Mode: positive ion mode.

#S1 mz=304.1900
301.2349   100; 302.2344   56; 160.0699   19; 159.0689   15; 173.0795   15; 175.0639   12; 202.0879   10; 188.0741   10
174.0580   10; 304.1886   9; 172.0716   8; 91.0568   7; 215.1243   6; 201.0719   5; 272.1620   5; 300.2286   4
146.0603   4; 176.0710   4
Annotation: Ion formula probably C18H26NO3+. Much of the strong signal is not assigned to this ion. Retention time: 310 s.

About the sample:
Source: Pseudomonas aeruginosa
Acquired on: microTOF LC
Genotype: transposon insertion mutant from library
Strain: PA14
Extract: ethyl acetate/methanol
Title: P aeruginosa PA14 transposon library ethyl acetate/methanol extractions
